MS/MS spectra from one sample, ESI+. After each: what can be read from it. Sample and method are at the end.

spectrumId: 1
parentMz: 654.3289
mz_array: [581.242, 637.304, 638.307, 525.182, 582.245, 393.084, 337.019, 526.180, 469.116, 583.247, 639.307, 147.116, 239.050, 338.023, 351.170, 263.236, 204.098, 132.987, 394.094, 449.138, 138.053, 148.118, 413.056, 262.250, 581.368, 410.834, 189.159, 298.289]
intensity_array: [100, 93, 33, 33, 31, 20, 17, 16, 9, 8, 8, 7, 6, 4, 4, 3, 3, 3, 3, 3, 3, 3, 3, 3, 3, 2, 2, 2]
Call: Mass differences fit NH3 to 637.304. Tentative formulas, best first: C38H48F3NO3P+ 0.10. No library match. RT 10.9 min.

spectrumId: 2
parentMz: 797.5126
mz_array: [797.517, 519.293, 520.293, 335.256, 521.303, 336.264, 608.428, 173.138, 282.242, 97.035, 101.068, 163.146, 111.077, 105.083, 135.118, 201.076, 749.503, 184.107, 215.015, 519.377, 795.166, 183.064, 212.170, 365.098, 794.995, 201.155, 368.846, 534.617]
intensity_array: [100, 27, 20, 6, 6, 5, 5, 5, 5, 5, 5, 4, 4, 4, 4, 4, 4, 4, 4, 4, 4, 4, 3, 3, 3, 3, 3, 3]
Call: Small ions: 173.138 C7H17N4O+, 135.118 C10H15+. No formula scored well. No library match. RT 12.7 min.

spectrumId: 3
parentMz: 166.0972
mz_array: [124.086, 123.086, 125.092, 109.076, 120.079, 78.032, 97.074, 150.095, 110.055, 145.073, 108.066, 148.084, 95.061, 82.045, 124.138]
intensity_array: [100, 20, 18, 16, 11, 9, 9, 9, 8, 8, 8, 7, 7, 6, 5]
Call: Mass differences fit C2H2O to 124.086. Tentative formulas, best first: C8H12N3O+ 0.63. If right, neutral C8H11N3O, [M+H]+. Assuming C8H12N3O+: fragments: 124.086 C6H10N3+, 109.076 C6H9N2+, 95.061 C5H7N2+. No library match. RT 12.8 min.

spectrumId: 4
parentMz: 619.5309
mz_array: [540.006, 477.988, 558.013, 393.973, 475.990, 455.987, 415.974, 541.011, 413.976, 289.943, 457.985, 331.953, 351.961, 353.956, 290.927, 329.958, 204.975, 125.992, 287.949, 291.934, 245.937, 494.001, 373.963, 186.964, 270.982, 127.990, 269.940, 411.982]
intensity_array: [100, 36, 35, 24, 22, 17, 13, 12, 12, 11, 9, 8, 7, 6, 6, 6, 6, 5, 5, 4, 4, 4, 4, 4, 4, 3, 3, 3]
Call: Best ion formula, uncertain: C39H71O5+. Some main peaks are unassigned, so the spectrum may be mixed. RT 13.4 min.

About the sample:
Organism or sample type: Solanum tuberosum
Instrument: maXis Impact
Material: potato tuber
Treatment: Baked
Strain: Atlantic
Method: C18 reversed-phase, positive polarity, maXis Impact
Flesh color: White
Project: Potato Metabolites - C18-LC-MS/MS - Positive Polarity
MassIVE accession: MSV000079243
